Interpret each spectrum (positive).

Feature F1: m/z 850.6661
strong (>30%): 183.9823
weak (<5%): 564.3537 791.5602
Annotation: Tentative composition C50H93NO7P+. A better scan would help confirm this. Much of the strong signal is not assigned to this ion. RT = 1372 s

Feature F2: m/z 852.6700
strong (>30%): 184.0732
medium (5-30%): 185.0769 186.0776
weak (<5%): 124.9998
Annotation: Probably PC O-42:5, C50H92NO7P, as [M+H]+. The selected precursor is its M+2 isotope peak. RT = 1372 s

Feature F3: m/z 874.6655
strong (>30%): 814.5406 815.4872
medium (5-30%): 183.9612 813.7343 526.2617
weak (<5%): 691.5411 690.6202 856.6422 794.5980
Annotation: Tentative composition C52H93NO7P+. A better scan would help confirm this. Much of the strong signal is not assigned to this ion. RT = 1373 s

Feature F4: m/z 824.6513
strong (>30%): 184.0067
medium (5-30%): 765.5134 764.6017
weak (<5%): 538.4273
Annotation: Tentative composition C48H91NO7P+. RT = 1375 s

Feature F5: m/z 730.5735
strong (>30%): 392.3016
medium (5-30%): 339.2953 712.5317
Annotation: The ion is C41H81NO7P+. RT = 1375 s

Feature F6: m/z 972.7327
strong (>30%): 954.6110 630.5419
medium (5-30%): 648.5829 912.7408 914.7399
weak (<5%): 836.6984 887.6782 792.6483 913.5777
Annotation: The ion is C54H102NO13+. A better scan would help confirm this. Much of the strong signal is not assigned to this ion. RT = 1378 s

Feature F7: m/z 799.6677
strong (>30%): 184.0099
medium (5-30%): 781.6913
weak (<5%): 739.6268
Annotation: Tentative composition C46H92N2O6P+. A better scan would help confirm this. RT = 1381 s

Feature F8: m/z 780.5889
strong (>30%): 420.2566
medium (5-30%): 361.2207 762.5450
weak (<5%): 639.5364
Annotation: Tentatively the lipid PE 40:3 (C45H84NO8P, [M+H-H2O]+). A better scan would help confirm this. RT = 1381 s

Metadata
MS platform: LTQ Velos ETD
Run type: pooled QC
Method: LC-MS/MS lipidomics positive mode
Title: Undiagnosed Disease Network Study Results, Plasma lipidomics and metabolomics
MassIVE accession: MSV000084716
